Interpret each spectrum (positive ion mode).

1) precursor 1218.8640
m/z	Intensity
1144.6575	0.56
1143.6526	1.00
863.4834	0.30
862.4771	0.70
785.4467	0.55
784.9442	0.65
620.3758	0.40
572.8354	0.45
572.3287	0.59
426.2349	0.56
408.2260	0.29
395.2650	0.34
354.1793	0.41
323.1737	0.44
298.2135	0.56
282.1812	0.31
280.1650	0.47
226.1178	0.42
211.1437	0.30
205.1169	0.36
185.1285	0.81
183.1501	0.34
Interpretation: Unknown. Eluted at 4.7 min.

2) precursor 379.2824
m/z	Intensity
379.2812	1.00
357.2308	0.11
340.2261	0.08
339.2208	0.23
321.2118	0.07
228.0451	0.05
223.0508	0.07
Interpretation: Best ion formula, uncertain: C21H40NaO4+. May be an in-source fragment. Eluted at 8.1 min.

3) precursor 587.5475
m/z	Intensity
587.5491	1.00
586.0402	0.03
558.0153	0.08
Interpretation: The ion is C36H72N2NaO2+. Another ion of the same compound would help confirm this. Eluted at 9.8 min.

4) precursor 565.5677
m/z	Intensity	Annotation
565.5663	0.10	C36H73N2O2+ precursor
328.3421	0.06
327.3365	0.14	C20H43N2O+
312.3207	0.05
311.3140	0.18
310.3116	1.00	C20H40NO+
309.3288	0.09
300.3145	0.06
299.3057	0.20	C18H39N2O+
283.2834	0.20
282.2794	0.93	C18H36NO+
282.2332	0.03
281.2955	0.19	C18H37N2+
Interpretation: [M+H]+ of C36H72N2O2; probably N-[2-(hexadecanoylamino)ethyl]octadecanamide, CCCCCCCCCCCCCCCCCC(=O)NCCNC(=O)CCCCCCCCCCCCCCC or a near isomer. Eluted at 9.7 min.
Ranked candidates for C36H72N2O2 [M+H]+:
  N-[2-(hexadecanoylamino)ethyl]octadecanamide, CCCCCCCCCCCCCCCCCC(=O)NCCNC(=O)CCCCCCCCCCCCCCC 0.73
  none of these 0.27

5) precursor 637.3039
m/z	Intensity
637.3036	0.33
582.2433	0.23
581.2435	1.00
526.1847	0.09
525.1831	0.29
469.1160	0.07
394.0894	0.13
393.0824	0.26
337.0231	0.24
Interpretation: Candidate ion formulas, none certain: C33H49O10S+ 0.22. Eluted at 8.3 min.

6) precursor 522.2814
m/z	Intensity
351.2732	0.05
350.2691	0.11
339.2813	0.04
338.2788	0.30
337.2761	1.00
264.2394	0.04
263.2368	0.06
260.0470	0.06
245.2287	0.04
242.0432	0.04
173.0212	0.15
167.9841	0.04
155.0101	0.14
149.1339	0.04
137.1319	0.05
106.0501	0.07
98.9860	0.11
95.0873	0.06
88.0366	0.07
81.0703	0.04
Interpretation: The ion is C24H45NO9P+. Eluted at 6.2 min.

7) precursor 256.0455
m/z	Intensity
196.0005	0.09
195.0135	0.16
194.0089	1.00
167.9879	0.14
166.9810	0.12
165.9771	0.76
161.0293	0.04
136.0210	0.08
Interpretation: Candidate ion formulas, none certain: C10H10NO7+ 0.82. The first would be C10H9NO7 as [M+H]+. Eluted at 4.5 min.

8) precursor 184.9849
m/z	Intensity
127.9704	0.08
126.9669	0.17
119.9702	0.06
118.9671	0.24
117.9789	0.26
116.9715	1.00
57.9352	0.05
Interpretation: Likely inorganic or metal-containing ion. Eluted at 11.0 min.

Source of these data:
Organism: Homo sapiens
Mass spectrometer: maXis
Preparation in this study: Milk extracted with ethanol; C18 reversed-phase UPLC on a Bruker maXis Impact, positive mode LC-MS/MS.
Study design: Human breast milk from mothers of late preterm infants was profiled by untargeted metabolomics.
Material: breast milk
Extract: ethanol
Clinical group: healthy
Method: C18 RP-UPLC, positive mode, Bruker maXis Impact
Tags: SEED, untargeted metabolomics, human breast milk
Repository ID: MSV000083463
